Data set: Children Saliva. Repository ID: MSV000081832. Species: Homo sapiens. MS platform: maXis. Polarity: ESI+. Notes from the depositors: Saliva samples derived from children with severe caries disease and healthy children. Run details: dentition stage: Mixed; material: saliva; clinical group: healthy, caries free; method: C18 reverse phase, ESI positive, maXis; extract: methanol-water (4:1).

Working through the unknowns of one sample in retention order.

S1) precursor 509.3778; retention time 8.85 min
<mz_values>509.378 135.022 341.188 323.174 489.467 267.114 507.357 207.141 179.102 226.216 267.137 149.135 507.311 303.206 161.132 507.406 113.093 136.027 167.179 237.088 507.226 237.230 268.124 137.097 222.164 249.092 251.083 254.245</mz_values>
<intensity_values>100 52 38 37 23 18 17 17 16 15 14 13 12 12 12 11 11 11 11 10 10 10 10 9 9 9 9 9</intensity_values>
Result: Low-mass fragments fit 167.179 C12H23+, 161.132 C12H17+, 137.097 C9H13O+. Formula: undetermined. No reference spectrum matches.

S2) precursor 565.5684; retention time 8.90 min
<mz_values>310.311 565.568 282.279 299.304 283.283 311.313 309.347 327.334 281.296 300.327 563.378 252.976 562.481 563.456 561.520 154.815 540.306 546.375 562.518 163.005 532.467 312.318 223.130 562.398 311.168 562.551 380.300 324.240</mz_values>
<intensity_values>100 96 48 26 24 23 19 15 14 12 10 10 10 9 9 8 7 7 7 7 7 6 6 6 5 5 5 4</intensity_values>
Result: Likely formula C36H72N2O2 ([M+H]+, ion C36H73N2O2+).
Peaks: 281.296 C18H37N2+; 282.279 C18H36NO+; 299.304 C18H39N2O+; 300.327 C19H42NO+; 310.311 C20H40NO+; 565.568 precursor
Chance of each structure for C36H72N2O2 [M+H]+: N-[2-(hexadecanoylamino)ethyl]octadecanamide, CCCCCCCCCCCCCCCCCC(=O)NCCNC(=O)CCCCCCCCCCCCCCC: 0.29; N-[4-(hexadecanoylamino)butyl]hexadecanamide, CCCCCCCCCCCCCCCC(=O)NCCCCNC(=O)CCCCCCCCCCCCCCC: 0.12; none of these: 0.59

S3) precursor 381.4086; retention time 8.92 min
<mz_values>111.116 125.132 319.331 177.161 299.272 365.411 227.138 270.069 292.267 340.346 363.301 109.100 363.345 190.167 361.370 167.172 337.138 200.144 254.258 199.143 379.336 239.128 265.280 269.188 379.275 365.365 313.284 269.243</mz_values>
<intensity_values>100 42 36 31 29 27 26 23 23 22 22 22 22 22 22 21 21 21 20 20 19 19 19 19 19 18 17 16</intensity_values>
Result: Best ion formula, uncertain: C26H53O+. This scan alone may not settle the call.

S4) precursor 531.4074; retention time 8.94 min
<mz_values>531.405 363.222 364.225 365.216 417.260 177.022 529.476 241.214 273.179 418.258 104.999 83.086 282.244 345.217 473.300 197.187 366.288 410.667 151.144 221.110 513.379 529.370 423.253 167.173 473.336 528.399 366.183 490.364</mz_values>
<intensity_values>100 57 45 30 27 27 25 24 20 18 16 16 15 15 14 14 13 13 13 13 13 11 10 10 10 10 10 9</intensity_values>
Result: Best ion formula, uncertain: C30H59O5S+.

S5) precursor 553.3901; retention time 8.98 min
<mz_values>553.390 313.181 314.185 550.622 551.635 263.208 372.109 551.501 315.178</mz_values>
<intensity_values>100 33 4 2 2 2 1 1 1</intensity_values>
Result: Best ion formula, uncertain: C30H58NaO5S+.
Chance of each structure for C30H58O5S [M+Na]+: Didodecyl 3,3'-sulphinylbispropionate, CCCCCCCCCCCCOC(=O)CC[S+]([O-])CCC(=O)OCCCCCCCCCCCC: 0.48; none of these: 0.52

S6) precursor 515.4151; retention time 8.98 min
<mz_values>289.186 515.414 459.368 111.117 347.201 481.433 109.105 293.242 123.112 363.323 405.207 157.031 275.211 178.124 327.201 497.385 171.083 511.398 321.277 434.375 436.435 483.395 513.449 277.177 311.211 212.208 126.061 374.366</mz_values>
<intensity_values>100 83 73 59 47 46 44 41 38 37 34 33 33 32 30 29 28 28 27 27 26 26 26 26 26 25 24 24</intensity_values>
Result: Best ion formula, uncertain: C30H59O4S+. This scan alone may not settle the call. Much of the strong signal is not assigned to this ion.

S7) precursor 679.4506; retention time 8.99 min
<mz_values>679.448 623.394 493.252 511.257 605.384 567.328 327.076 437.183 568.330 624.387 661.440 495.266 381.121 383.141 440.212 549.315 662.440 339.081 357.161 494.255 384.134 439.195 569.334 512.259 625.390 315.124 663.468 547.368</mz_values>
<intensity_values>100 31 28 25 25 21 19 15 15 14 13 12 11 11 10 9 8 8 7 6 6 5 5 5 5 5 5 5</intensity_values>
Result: Best ion formula, uncertain: C42H64O5P+. This scan alone may not settle the call.

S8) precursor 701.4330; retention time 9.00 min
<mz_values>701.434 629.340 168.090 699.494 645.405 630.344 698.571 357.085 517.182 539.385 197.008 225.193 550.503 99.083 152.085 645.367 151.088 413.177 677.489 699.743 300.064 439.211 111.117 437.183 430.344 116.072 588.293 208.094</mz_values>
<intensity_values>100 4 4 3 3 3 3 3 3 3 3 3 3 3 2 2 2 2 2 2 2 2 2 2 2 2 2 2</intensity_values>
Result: Best ion formula, uncertain: C42H63NaO5P+. This ion alone may not settle the call.

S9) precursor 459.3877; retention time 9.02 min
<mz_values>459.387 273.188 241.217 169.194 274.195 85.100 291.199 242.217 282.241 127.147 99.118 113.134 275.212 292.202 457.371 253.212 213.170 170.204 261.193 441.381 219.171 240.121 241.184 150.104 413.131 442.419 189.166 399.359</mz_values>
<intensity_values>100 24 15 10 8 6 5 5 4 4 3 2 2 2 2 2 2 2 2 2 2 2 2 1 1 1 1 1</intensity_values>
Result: Best ion formula, uncertain: C27H55O3S+.
Peaks: 85.100 C6H13+; 99.118 C7H15+; 169.194 C12H25+; 189.166 C11H25S+; 241.217 C15H29O2+; 273.188 C15H29O2S+; 291.199 C15H31O3S+; 459.387 precursor
Chance of each structure for C27H54O3S [M+H]+: CCCCCCCCCCCCOC(=O)CCS(=O)CCCCCCCCCCCC (in silico): 0.13; none of these: 0.87

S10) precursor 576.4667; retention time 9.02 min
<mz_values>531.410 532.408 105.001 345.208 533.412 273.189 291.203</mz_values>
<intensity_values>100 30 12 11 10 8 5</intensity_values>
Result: Best ion formula, uncertain: C32H66NO5S+. This scan alone may not settle the call.
Peaks: 105.001 C3H5O2S+; 273.189 C15H29O2S+; 531.410 C30H59O5S+ (loss of C2H7N)

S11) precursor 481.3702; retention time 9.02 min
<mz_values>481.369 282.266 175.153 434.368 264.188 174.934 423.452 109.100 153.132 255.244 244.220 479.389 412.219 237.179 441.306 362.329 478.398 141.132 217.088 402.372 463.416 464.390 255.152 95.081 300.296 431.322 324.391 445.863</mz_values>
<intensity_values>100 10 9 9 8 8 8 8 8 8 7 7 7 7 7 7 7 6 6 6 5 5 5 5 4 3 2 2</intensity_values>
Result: Best ion formula, uncertain: C27H54NaO3S+. This ion alone may not settle the call.

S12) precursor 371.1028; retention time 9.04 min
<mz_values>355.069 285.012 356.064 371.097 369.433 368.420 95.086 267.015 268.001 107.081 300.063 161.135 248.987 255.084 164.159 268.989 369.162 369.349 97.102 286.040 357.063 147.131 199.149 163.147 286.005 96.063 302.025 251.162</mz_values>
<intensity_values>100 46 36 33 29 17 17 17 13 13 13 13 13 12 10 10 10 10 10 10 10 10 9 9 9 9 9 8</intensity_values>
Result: Reads as siloxane background ion. This scan alone may not settle the call.

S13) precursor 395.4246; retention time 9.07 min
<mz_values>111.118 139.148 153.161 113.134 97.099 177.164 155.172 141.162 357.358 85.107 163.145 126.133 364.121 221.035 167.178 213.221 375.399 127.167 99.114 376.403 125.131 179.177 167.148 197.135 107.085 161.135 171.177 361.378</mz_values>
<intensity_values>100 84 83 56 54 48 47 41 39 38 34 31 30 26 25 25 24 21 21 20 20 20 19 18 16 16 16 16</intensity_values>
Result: Best ion formula, uncertain: C27H55O+. This scan alone may not settle the call. Much of the strong signal is not assigned to this ion.

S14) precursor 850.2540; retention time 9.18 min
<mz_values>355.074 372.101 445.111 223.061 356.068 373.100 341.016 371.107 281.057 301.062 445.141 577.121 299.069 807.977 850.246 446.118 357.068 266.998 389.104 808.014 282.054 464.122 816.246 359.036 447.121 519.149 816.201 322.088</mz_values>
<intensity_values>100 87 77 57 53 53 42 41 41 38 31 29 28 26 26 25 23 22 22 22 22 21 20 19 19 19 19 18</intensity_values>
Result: Reads as siloxane background ion. This scan alone may not settle the call.

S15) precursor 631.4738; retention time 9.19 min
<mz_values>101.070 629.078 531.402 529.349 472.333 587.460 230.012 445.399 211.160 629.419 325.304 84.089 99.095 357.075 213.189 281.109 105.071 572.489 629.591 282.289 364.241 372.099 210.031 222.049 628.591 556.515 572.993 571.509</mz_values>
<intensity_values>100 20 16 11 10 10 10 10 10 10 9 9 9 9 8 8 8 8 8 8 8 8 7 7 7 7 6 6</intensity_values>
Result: Low-mass fragments fit 105.071 C8H9+, 101.070 C4H9N2O+. Formula: undetermined. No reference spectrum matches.

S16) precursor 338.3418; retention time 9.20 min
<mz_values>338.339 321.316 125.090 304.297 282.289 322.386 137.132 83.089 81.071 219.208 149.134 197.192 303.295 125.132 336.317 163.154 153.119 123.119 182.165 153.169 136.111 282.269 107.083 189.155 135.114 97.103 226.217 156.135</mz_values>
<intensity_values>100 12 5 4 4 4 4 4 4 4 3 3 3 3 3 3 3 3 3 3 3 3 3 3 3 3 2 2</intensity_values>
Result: Best ion formula, uncertain: C22H44NO+. This scan alone may not settle the call.

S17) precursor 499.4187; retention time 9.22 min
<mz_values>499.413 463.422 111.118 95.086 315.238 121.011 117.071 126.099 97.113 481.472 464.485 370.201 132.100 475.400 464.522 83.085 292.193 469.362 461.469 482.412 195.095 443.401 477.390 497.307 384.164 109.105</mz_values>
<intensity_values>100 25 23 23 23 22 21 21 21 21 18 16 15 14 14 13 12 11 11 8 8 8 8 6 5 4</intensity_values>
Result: Low-mass fragments fit 95.086 C7H11+, 83.085 C6H11+. Formula: undetermined. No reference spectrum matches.

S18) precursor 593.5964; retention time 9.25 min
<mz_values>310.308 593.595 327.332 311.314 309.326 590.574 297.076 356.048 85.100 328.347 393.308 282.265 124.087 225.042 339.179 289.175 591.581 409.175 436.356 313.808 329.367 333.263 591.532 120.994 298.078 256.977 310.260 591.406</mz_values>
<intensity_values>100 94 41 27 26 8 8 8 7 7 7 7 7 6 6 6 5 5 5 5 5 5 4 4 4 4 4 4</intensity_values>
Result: Tentatively CCCCCCCCCCCCCCCCCC(=O)NCCNC(=O)CCCCCCCCCCCCCCCCC or a related isomer (C38H76N2O2, [M+H]+). Likely class: Fatty Acyls.
Peaks: 309.326 C20H41N2+; 310.308 C20H40NO+; 593.595 precursor
Chance of each structure for C38H76N2O2 [M+H]+: CCCCCCCCCCCCCCCCCC(=O)NCCNC(=O)CCCCCCCCCCCCCCCCC: 0.66; none of these: 0.34

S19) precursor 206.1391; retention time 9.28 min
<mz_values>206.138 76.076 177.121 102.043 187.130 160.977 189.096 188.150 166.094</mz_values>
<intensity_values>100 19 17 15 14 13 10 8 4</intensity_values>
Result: Best ion formula, uncertain: C9H20NO4+.
